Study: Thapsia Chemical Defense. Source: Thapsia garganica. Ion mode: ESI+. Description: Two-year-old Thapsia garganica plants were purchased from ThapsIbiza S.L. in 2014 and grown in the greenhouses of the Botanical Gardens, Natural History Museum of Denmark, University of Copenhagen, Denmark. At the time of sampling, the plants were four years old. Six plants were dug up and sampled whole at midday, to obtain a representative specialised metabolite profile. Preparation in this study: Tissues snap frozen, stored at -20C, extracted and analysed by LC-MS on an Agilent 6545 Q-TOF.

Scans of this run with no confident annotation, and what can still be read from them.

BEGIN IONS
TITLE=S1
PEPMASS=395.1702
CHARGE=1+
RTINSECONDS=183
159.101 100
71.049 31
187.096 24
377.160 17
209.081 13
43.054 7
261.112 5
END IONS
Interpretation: Best ion formula, uncertain: C20H27O8+.
Structure candidates for C20H28O9 [M+H-H2O]+, most likely first: CCCC(=O)OC(C)C(C)(O)C(=O)OC(C)C(O)c1cc(OC)c2c(c1)OCO2: 18% | not listed: 82%
Fragment ions: 377.160 C20H25O7+ (H2O lost) | 261.112 C15H17O4+ (C5H10O4 lost) | 209.081 C11H13O4+ (C9H14O4 lost) | 187.096 C9H15O4+ | 159.101 C8H15O3+ | 71.049 C4H7O+ | 43.054 C3H7+

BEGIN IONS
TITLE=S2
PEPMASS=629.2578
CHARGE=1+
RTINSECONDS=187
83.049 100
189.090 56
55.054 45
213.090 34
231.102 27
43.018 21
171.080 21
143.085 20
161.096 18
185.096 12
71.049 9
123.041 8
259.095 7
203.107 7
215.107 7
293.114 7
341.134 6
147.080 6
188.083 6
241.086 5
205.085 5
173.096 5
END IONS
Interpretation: Best ion formula, uncertain: C31H42NaO12+. This scan alone may not settle the call.
Fragment ions: 341.134 C18H22NaO5+ | 293.114 C17H18NaO3+ | 241.086 C15H13O3+ | 231.102 C14H15O3+ | 215.107 C14H15O2+ | 213.090 C14H13O2+ | 205.085 C12H13O3+ | 203.107 C13H15O2+ | 189.090 C12H13O2+ | 185.096 C13H13O+ | 173.096 C12H13O+ | 171.080 C12H11O+ | 161.096 C11H13O+ | 147.080 C10H11O+ | 143.085 C11H11+ | 123.041 C5H8NaO2+ | 83.049 C5H7O+ | 71.049 C4H7O+ | 55.054 C4H7+ | 43.018 C2H3O+

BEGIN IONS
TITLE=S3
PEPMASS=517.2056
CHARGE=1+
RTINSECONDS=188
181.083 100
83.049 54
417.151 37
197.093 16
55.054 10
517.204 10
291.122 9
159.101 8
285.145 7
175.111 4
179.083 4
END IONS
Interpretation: Ion C25H34NaO10+, likely [M+Na]+ of C25H34O10; structure open.
Structure candidates for C25H34O10 [M+Na]+, most likely first: CC=C(C)C(=O)OC(c1cc(OC)c2c(c1)OCO2)C(C)OC(=O)C(C)(O)C(C)OC(=O)CCC: 48% | CC=C(C)C(=O)OC(c1cc(OC)c2c(c1)OCO2)C(C)OC(=O)C(O)C(C)OC(=O)CC(C)C: 9% | COc1cc(C(OC(=O)C=C(C)C)C(C)OC(=O)C(O)C(C)OC(=O)CC(C)C)cc2c1OCO2: 3% | not listed: 40%
Fragment ions: 517.204 C25H34NaO10+ (precursor) | 291.122 C16H19O5+ | 285.145 C16H22NaO3+ | 197.093 C12H14NaO+ | 181.083 C8H14NaO3+ | 175.111 C12H15O+ | 159.101 C8H15O3+ | 83.049 C5H7O+ | 55.054 C4H7+

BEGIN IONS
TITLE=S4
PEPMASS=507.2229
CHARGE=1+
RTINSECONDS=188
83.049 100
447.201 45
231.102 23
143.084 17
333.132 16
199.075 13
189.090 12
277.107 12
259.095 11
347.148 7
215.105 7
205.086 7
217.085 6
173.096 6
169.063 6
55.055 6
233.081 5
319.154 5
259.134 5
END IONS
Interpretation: Best ion formula, uncertain: C26H35O10+.
Fragment ions: 447.201 C24H31O8+ (C2H4O2 lost) | 347.148 C19H23O6+ (C7H12O4 lost) | 333.132 C18H21O6+ (C8H14O4 lost) | 319.154 C18H23O5+ (C8H12O5 lost) | 277.107 C15H17O5+ | 259.095 C15H15O4+ | 233.081 C13H13O4+ | 231.102 C14H15O3+ | 217.085 C13H13O3+ | 215.105 C14H15O2+ | 205.086 C12H13O3+ | 199.075 C13H11O2+ | 189.090 C12H13O2+ | 173.096 C12H13O+ | 143.084 C11H11+ | 83.049 C5H7O+ | 55.055 C4H7+

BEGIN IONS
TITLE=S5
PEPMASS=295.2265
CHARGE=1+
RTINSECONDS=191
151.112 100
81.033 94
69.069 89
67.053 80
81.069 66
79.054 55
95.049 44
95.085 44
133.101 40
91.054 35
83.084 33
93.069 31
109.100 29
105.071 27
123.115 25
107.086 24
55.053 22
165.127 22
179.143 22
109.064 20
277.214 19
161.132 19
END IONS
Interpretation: A weak lead: FA 18:3;O, C18H30O3, [M+H]+.
Fragment ions: 277.214 C18H29O2+ (H2O lost) | 179.143 C12H19O+ (C6H12O2 lost) | 165.127 C11H17O+ (C7H14O2 lost) | 161.132 C12H17+ (C6H14O3 lost) | 151.112 C10H15O+ (C8H16O2 lost) | 133.101 C10H13+ (C8H18O3 lost) | 109.100 C8H13+ (C10H18O3 lost) | 109.064 C7H9O+ (C11H22O2 lost) | 107.086 C8H11+ (C10H20O3 lost) | 105.071 C8H9+ (C10H22O3 lost) | 95.085 C7H11+ | 95.049 C6H7O+ | 93.069 C7H9+ | 91.054 C7H7+ | 83.084 C6H11+ | 81.069 C6H9+ | 81.033 C5H5O+ | 79.054 C6H7+ | 69.069 C5H9+ | 67.053 C5H7+ | 55.053 C4H7+

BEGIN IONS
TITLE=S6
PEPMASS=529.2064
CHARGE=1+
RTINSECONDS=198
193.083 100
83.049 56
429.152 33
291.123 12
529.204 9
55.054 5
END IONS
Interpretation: [M+Na]+ of C26H34O10, probably Neohelmanthicin A, CC=C(C)C(=O)OC(c1cc(OC)c2c(c1)OCO2)C(C)OC(=O)C(C)(O)C(C)OC(=O)C(C)=CC. Likely class: Benzodioxoles.
Structure candidates for C26H34O10 [M+Na]+, most likely first: Neohelmanthicin A, CC=C(C)C(=O)OC(c1cc(OC)c2c(c1)OCO2)C(C)OC(=O)C(C)(O)C(C)OC(=O)C(C)=CC: 73% | CC=C(C)C(=O)OC(c1cc(OC)c2c(c1)OCO2)C(C)OC(=O)C(C)(OC(=O)C(C)=CC)C(C)O: 3% | not listed: 24%
Fragment ions: 529.204 C26H34NaO10+ (precursor) | 291.123 C16H19O5+ from *C(C)C(OC(=O)C(C)=CC)c1cc(OC)c2c(c1)OCO2 | 193.083 C9H14NaO3+ | 83.049 C5H7O+ from *C(=O)C(C)=CC | 55.054 C4H7+ from *C(C)=CC

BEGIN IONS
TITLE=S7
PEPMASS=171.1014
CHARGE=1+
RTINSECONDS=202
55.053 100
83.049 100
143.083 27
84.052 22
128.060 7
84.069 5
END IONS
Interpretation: Ion C9H15O3+, likely [M+H]+ of C9H14O3; structure open.
Fragment ions: 83.049 C5H7O+ (C4H8O2 lost) | 55.053 C4H7+ (C5H8O3 lost)

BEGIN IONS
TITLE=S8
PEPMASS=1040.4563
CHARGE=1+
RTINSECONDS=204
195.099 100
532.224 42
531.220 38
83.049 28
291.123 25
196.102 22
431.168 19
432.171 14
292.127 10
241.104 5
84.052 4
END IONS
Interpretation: Composition C52H72NaO20+; not identified further. The selected precursor is its M+1 isotope peak.

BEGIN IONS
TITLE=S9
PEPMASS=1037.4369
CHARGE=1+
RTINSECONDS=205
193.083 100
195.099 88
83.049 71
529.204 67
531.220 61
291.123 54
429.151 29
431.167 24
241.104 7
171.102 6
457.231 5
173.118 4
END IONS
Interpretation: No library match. No formula scored well. By mass alone: 171.102 C9H15O3+, 83.049 C5H7O+.

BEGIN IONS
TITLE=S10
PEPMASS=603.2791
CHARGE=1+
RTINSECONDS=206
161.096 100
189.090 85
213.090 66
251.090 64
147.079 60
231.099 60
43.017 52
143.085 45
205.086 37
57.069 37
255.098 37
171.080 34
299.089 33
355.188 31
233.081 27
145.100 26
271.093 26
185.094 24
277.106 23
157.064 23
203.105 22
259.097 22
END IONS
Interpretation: Ion C30H44NaO11+, likely [M+Na]+ of C30H44O11; structure open.
Structure candidates for C30H44O11 [M+Na]+, most likely first: CC=C(C)C(=O)OC1C(C)=C2C(C1OC(=O)CCCCCCC)C(C)(OC(C)=O)CC(O)C1(O)C2OC(=O)C1(C)O: 43% | CC=C(C)C(=O)OC1C(C)=C2C(C1OC(=O)CCCCCCC)C(C)(OC(C)=O)CC1OC(=O)C(C)(O)C1(O)C2O: 8% | not listed: 49%
Fragment ions: 277.106 C15H17O5+ | 271.093 C14H16NaO4+ | 259.097 C15H15O4+ | 255.098 C14H16NaO3+ | 233.081 C13H13O4+ | 231.099 C12H16NaO3+ | 213.090 C14H13O2+ | 205.086 C12H13O3+ | 203.105 C13H15O2+ | 189.090 C12H13O2+ | 185.094 C11H14NaO+ | 171.080 C12H11O+ | 161.096 C11H13O+ | 157.064 C11H9O+ | 145.100 C11H13+ | 143.085 C11H11+ | 57.069 C4H9+ | 43.017 C2H3O+

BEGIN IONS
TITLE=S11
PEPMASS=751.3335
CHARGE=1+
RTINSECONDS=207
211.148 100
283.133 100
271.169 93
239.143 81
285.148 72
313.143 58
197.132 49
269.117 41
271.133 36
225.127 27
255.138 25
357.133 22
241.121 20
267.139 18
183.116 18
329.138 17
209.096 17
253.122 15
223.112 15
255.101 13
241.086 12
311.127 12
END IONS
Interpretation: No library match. Ranked ion formulas (unconfirmed): C41H51O13+ (score 0.38, explains 100%); C34H55O18+ (score 0.12, explains 100%).

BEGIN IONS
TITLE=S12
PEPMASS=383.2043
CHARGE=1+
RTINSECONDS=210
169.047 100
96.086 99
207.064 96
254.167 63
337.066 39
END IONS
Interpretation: Composition C18H32NaO7+; not identified further. This scan alone may not settle the call. Some main peaks are unassigned, so the spectrum may be mixed.

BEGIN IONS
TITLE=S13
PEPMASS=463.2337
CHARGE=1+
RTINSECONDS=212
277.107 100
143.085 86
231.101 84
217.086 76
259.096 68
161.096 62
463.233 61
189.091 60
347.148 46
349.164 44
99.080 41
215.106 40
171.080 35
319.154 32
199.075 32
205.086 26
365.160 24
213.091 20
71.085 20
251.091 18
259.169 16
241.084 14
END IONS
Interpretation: Best ion formula, uncertain: C25H35O8+. This scan alone may not settle the call.
Fragment ions: 463.233 C25H35O8+ (precursor) | 365.160 C19H25O7+ (C6H10O lost) | 349.164 C19H25O6+ (C6H10O2 lost) | 347.148 C19H23O6+ (C6H12O2 lost) | 319.154 C18H23O5+ (C7H12O3 lost) | 277.107 C15H17O5+ (C10H18O3 lost) | 259.169 C17H23O2+ | 259.096 C15H15O4+ | 251.091 C13H15O5+ | 241.084 C15H13O3+ | 231.101 C14H15O3+ | 217.086 C13H13O3+ | 215.106 C14H15O2+ | 213.091 C14H13O2+ | 205.086 C12H13O3+ | 199.075 C13H11O2+ | 189.091 C12H13O2+ | 171.080 C12H11O+ | 161.096 C11H13O+ | 143.085 C11H11+ | 99.080 C6H11O+ | 71.085 C5H11+

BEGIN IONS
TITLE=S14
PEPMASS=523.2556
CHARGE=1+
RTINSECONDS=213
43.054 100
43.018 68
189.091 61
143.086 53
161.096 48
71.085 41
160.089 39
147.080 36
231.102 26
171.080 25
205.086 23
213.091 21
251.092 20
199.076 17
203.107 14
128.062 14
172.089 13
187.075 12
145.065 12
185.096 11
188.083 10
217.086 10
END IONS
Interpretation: Best ion formula, uncertain: C27H39O10+.
Fragment ions: 251.092 C13H15O5+ | 231.102 C14H15O3+ | 217.086 C13H13O3+ | 213.091 C14H13O2+ | 205.086 C12H13O3+ | 203.107 C13H15O2+ | 199.076 C13H11O2+ | 189.091 C12H13O2+ | 188.083 C12H12O2+• | 187.075 C12H11O2+ | 185.096 C13H13O+ | 172.089 C12H12O+• | 171.080 C12H11O+ | 161.096 C11H13O+ | 160.089 C11H12O+• | 147.080 C10H11O+ | 145.065 C10H9O+ | 143.086 C11H11+ | 128.062 C10H8+• | 71.085 C5H11+ | 43.054 C3H7+ | 43.018 C2H3O+

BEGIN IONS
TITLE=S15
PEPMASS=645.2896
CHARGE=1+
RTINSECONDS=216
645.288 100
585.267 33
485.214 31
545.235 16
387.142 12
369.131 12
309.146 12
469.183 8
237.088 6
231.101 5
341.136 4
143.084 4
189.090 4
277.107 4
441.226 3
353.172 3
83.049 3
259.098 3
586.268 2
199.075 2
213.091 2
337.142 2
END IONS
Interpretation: Ion C32H46NaO12+, likely [M+Na]+ of C32H46O12; structure open. Likely class: Carboxylic acids and derivatives.
Structure candidates for C32H46O12 [M+Na]+, most likely first: thapsigargicin, CC=C(C)C(=O)OC1C(C)=C2C(C1OC(=O)CCCCC)C(C)(OC(C)=O)CC(OC(=O)CCC)C1(O)C2OC(=O)C1(C)O: 43% | CC=C(C)C(=O)OC1C(C)=C2C(C1OC(=O)CCCCCCC)C(C)(OC(C)=O)CC(OC(C)=O)C1(O)C2OC(=O)C1(C)O: 8% | CC=C(C)C(=O)OC1C(C)=C2C(C1OC(=O)CCCC)C(C)(OC(C)=O)CC(OC(=O)C(C)CC)C1(O)C2OC(=O)C1(C)O: 5% | not listed: 44%
Fragment ions: 645.288 C32H46NaO12+ (precursor) | 469.183 C24H30NaO8+ (C8H16O4 lost) | 337.142 C21H21O4+ | 277.107 C15H17O5+ | 237.088 C14H14NaO2+ | 231.101 C14H15O3+ | 213.091 C14H13O2+ | 199.075 C13H11O2+ | 189.090 C12H13O2+ | 143.084 C11H11+ | 83.049 C5H7O+

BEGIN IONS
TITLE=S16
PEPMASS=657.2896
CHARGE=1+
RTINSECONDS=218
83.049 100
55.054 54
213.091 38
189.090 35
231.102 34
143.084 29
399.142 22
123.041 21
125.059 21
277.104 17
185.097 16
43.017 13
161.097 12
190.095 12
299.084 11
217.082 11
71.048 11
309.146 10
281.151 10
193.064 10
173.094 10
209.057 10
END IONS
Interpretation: Best ion formula, uncertain: C35H45O12+.
Fragment ions: 399.142 C22H23O7+ | 309.146 C20H21O3+ | 231.102 C14H15O3+ | 213.091 C14H13O2+ | 193.064 C14H9O+ | 189.090 C12H13O2+ | 161.097 C11H13O+ | 143.084 C11H11+ | 125.059 C7H9O2+ | 83.049 C5H7O+ | 55.054 C4H7+ | 43.017 C2H3O+

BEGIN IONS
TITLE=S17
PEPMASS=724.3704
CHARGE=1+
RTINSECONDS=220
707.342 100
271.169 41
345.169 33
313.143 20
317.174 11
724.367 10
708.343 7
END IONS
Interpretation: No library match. Ranked ion formulas (unconfirmed): C44H51N3NaO5+ (score 0.20, explains 96%); C46H50N3O5+ (score 0.10, explains 94%). Losses from the precursor: NH3 to 707.342.

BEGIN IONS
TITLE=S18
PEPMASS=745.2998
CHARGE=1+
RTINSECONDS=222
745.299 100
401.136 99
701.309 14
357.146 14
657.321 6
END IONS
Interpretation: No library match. Ranked ion formulas (unconfirmed): C45H45O10+ (score 0.34, explains 95%). Losses from the precursor: CO2 to 701.309.

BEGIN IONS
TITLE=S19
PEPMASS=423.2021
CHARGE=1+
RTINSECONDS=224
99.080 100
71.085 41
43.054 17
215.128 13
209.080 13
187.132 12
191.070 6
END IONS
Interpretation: Best ion formula, uncertain: C22H31O8+. This scan alone may not settle the call.
Fragment ions: 215.128 C11H19O4+ | 209.080 C11H13O4+ | 191.070 C11H11O3+ | 187.132 C10H19O3+ | 99.080 C6H11O+ | 71.085 C5H11+ | 43.054 C3H7+

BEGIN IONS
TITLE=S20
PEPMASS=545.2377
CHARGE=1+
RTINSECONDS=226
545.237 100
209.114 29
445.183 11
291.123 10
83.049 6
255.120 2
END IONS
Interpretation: [M+Na]+ of C27H38O10, probably Neohelmanthicin C, CC=C(C)C(=O)OC(c1cc(OC)c2c(c1)OCO2)C(C)OC(=O)C(C)(O)C(C)OC(=O)CCCCC. Likely class: Benzodioxoles.
Structure candidates for C27H38O10 [M+Na]+, most likely first: Neohelmanthicin C, CC=C(C)C(=O)OC(c1cc(OC)c2c(c1)OCO2)C(C)OC(=O)C(C)(O)C(C)OC(=O)CCCCC: 73% | not listed: 27%
Fragment ions: 545.237 C27H38NaO10+ (precursor) | 291.123 C16H19O5+ from *C(C)C(OC(=O)C(C)=CC)c1cc(OC)c2c(c1)OCO2 | 255.120 C11H20NaO5+ | 209.114 C10H18NaO3+ | 83.049 C5H7O+ from *C(=O)C(C)=CC

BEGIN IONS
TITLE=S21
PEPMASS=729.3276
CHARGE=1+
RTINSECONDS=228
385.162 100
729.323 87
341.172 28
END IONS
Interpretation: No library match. Ranked ion formulas (unconfirmed): C30H53N2O18+ (score 0.09, explains 86%).

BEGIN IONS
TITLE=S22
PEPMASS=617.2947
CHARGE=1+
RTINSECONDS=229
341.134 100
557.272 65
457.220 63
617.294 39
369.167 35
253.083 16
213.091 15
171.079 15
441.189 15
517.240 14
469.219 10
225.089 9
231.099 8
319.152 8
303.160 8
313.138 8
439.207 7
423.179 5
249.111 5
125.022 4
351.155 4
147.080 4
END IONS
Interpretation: Best ion formula, uncertain: C31H46NaO11+. This scan alone may not settle the call.
Structure candidates for C31H46O11 [M+Na]+, most likely first: COC1C(O)C(C)OC(OC2CC3CCC4C(CCC5(C)C(C6=CC(=O)OC6)CCC45O)C3(O)C(OC(C)=O)C2)C1O: 9% | CCC(C)CCCCC(=O)OC1C(O)C(C)=C2C1C(C)(OC(C)=O)CC(OC(=O)C=C(C)C)C1(O)C2OC(=O)C1(C)O (in silico): 3% | not listed: 88%
Fragment ions: 617.294 C31H46NaO11+ (precursor) | 557.272 C29H42NaO9+ (C2H4O2 lost) | 469.219 C25H34NaO7+ (C6H12O4 lost) | 441.189 C23H30NaO7+ (C8H16O4 lost) | 439.207 C24H32NaO6+ (C7H14O5 lost) | 423.179 C23H28NaO6+ (C8H18O5 lost) | 351.155 C20H24NaO4+ | 341.134 C18H22NaO5+ | 253.083 C14H14NaO3+ | 249.111 C14H17O4+ | 231.099 C12H16NaO3+ | 225.089 C13H14NaO2+ | 213.091 C14H13O2+ | 171.079 C12H11O+ | 147.080 C10H11O+
